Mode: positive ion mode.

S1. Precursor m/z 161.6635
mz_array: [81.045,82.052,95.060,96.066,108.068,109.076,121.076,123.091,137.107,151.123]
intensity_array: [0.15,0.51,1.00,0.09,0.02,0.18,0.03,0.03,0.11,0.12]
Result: Not annotated. Elutes at 369 s.

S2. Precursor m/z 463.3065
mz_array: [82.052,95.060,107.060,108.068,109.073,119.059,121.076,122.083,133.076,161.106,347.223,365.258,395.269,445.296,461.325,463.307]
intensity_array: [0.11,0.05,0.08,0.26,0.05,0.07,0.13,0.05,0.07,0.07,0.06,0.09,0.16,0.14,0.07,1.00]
ann: [null,"C5H7N2+","C6H7N2+",null,null,"C7H7N2+",null,null,null,null,"C22H27N4+ (C6H12O2 lost)","C24H33N2O+ (C4H6N2O lost)","C25H35N2O2+ (C3H4N2 lost)","C28H37N4O+ (H2O lost)",null,"C28H39N4O2+ precursor"]
Result: Tentative composition C28H39N4O2+. Elutes at 361 s.
Structure candidates for C28H38N4O2 [M+H]+, most likely first: Cc1ccc(C(=NO)C2CCCC(CC(=O)C3CCN(Cc4ccnc(N)c4)CC3)CC2)cc1 (0.24); CC(C)CC(C(=O)NCC#N)c1cccc(-c2ccc(N3CCN(CC(C)(C)O)CC3)cc2)c1 (0.05); not listed (0.71)

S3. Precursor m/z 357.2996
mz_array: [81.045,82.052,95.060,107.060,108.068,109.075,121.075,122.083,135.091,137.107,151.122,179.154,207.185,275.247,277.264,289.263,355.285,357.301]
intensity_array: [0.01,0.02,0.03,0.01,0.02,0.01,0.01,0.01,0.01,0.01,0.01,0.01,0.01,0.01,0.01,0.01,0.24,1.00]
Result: Ion C22H37N4+, likely [M+H]+ of C22H36N4; structure open. Elutes at 355 s.

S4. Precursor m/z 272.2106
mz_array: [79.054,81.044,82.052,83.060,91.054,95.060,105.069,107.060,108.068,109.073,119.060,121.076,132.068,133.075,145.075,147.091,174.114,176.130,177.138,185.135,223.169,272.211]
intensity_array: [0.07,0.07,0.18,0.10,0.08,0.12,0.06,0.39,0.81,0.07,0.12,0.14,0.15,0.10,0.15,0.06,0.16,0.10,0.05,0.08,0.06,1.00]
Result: Low-mass fragments fit 107.060 C6H7N2+, 105.069 C8H9+, 91.054 C7H7+, 83.060 C4H7N2+, 79.054 C6H7+. Formula candidates: C17H26N3+ 0.22. Elutes at 364 s.

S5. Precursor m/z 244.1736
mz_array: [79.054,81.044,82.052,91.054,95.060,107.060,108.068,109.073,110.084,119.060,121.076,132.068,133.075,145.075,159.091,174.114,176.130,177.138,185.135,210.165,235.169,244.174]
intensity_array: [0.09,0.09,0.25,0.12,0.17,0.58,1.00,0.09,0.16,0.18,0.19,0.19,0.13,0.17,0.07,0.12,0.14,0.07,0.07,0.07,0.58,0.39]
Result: Unknown. Elutes at 364 s.

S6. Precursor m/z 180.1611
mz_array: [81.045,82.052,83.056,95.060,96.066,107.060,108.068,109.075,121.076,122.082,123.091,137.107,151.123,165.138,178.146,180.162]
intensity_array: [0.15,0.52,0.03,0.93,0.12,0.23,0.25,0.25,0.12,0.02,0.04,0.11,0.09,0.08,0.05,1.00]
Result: Low-mass fragments fit 165.138 C10H17N2+, 151.123 C9H15N2+, 137.107 C8H13N2+. Elutes at 368 s.

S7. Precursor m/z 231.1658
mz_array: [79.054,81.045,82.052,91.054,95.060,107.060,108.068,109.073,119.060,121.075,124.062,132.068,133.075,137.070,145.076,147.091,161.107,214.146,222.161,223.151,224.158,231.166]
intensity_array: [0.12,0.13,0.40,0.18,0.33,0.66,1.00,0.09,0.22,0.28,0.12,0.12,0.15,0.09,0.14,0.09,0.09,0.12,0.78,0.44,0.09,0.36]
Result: Unknown. Elutes at 354 s.

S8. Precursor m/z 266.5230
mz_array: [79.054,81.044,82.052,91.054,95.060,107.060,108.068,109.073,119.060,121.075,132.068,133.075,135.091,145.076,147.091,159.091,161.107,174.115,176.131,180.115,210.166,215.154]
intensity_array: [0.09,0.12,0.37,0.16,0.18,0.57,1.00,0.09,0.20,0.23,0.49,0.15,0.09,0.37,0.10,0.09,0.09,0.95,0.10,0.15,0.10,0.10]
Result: Not annotated. Elutes at 363 s.

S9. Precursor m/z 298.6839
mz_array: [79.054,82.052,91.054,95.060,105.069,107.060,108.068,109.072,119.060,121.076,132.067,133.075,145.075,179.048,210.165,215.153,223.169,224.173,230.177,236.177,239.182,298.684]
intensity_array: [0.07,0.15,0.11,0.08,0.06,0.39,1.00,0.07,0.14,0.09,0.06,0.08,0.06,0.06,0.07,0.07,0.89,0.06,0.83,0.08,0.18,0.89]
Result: Low-mass fragments fit 91.054 C7H7+, 79.054 C6H7+. Elutes at 366 s.

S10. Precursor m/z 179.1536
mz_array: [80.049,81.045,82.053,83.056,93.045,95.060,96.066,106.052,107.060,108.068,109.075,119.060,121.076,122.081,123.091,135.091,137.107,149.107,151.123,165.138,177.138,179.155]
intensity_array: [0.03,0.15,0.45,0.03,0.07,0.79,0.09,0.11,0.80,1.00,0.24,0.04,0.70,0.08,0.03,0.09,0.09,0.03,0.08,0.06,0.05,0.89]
ann: [null,"C4H5N2+ (C7H14 lost)",null,null,"C5H5N2+ (C6H14 lost)","C5H7N2+ (C6H12 lost)",null,null,"C6H7N2+ (C5H12 lost)",null,null,null,null,null,null,null,"C8H13N2+ (C3H6 lost)",null,"C9H15N2+ (C2H4 lost)","C10H17N2+ (CH2 lost)",null,"C11H19N2+ precursor"]
Result: Ion C11H19N2+, likely [M+H]+ of C11H18N2; structure open. Elutes at 355 s.
Structure candidates for C11H18N2 [M+H]+, most likely first: 2-heptylpyrazine, CCCCCCCc1cnccn1 (0.05); 2-[(E)-oct-1-enyl]-1H-imidazole, CCCCCCC=Cc1ncc[nH]1 (0.05); not listed (0.90)

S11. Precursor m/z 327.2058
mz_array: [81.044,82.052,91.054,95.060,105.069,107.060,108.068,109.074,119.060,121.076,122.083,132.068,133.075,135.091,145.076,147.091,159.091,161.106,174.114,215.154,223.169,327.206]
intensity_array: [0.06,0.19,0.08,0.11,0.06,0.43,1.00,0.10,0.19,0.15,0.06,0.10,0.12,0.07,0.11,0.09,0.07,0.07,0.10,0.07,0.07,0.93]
ann: ["C4H5N2+",null,"C7H7+","C5H7N2+","C8H9+","C6H7N2+",null,null,"C7H7N2+",null,null,null,null,null,null,null,null,null,null,null,"C14H23O2+ (C6H4N2 lost)","C20H27N2O2+ precursor"]
Result: Ion C20H27N2O2+, likely [M+H]+ of C20H26N2O2; structure open. Elutes at 364 s.

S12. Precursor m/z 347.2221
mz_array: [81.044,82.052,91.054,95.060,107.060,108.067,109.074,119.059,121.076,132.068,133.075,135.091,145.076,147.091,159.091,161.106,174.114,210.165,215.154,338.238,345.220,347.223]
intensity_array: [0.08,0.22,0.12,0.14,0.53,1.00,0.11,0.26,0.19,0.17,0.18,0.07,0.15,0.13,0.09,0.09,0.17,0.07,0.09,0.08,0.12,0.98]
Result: Formula candidates: C22H27N4+ 0.51. Under C22H27N4+: fragments: 119.059 C7H7N2+, 107.060 C6H7N2+, 95.060 C5H7N2+, 91.054 C7H7+, 81.044 C4H5N2+. Elutes at 364 s.

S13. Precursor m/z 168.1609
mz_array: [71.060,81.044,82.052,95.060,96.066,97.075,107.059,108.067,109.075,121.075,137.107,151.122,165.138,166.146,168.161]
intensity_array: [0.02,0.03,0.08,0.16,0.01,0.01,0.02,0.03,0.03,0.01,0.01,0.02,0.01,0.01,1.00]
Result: Unknown. Elutes at 366 s.

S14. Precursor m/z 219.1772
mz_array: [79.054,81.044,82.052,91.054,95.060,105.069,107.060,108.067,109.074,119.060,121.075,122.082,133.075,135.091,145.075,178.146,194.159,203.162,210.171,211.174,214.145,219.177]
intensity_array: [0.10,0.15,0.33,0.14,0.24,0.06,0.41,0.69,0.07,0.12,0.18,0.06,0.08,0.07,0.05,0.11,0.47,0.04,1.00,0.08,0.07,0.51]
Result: Unknown. Elutes at 366 s.

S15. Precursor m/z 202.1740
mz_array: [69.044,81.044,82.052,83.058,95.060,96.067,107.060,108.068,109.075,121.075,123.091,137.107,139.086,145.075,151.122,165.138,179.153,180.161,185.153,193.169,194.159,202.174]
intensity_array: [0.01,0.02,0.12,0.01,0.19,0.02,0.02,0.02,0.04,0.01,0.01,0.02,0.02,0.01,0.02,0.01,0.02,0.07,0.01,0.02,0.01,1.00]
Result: No annotation. Elutes at 365 s.

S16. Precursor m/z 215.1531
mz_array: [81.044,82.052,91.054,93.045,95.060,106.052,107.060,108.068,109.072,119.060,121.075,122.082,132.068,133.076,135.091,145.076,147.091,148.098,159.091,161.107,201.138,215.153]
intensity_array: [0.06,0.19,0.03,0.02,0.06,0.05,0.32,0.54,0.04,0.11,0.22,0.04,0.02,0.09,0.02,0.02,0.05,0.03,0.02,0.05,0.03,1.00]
ann: ["C4H5N2+ (C10H14 lost)",null,"C7H7+ (C7H12N2 lost)",null,"C5H7N2+ (C9H12 lost)",null,"C6H7N2+ (C8H12 lost)",null,null,"C7H7N2+ (C7H12 lost)",null,null,null,null,null,null,null,null,null,null,"C13H17N2+ (CH2 lost)",null]
Result: Ion C14H19N2+, likely [M+H]+ of C14H18N2; structure open. Elutes at 369 s.

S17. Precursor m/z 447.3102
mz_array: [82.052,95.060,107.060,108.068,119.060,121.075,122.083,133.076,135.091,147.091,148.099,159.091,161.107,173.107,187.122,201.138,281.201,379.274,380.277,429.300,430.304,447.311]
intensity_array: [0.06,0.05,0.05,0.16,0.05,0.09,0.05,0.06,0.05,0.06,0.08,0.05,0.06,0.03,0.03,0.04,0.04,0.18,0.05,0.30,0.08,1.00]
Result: Neutral losses: H2O to 429.300. Low-mass fragments fit 119.060 C7H7N2+, 107.060 C6H7N2+, 95.060 C5H7N2+. Elutes at 370 s.

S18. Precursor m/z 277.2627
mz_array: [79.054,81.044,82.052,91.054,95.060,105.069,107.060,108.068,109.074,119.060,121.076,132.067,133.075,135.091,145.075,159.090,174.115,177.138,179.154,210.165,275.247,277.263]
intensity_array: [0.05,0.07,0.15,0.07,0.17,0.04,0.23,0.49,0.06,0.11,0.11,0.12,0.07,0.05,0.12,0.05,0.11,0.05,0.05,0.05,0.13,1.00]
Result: Low-mass fragments fit 107.060 C6H7N2+, 95.060 C5H7N2+, 91.054 C7H7+, 81.044 C4H5N2+, 79.054 C6H7+. Formula candidates: C18H33N2+ 0.40. Elutes at 354 s.

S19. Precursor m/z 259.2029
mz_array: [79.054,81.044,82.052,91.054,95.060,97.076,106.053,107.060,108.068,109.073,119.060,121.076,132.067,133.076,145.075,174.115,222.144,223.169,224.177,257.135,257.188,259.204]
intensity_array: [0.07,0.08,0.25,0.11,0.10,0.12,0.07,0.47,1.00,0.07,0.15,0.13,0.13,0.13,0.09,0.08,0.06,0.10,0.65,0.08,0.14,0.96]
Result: Low-mass fragments fit 97.076 C5H9N2+, 79.054 C6H7+. Elutes at 356 s.

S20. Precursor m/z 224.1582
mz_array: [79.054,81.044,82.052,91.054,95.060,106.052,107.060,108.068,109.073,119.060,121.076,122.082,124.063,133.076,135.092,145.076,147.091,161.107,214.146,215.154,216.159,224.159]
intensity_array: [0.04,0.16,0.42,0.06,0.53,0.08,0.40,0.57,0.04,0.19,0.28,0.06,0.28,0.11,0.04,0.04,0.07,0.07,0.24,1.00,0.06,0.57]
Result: No confident match or formula. Elutes at 355 s.

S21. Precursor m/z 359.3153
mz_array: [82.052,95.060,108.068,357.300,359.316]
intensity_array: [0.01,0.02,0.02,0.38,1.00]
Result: Tentative composition C22H39N4+. Elutes at 367 s.

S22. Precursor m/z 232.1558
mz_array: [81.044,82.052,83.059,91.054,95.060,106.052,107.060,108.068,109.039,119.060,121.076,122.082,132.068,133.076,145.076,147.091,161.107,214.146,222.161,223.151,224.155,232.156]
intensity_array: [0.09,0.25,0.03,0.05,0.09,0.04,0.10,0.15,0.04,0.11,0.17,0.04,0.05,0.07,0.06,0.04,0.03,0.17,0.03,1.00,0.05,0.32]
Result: Neutral losses: H2O to 214.146. Low-mass fragments fit 119.060 C7H7N2+, 107.060 C6H7N2+, 95.060 C5H7N2+, 81.044 C4H5N2+. Elutes at 357 s.

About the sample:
Organism or sample type: Spongionella (sponge)
Preparation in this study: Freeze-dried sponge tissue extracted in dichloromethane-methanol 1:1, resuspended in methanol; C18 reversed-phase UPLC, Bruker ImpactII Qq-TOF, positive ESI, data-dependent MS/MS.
Setting: Solomon Islands
Method: C18 reversed phase, positive ESI, Bruker ImpactII Qq-TOF
Extract: dichloromethane-methanol (1:1)
Material: frozen sponge tissue
Data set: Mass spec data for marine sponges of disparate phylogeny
Keywords: Marine sponge, Natural products
Repository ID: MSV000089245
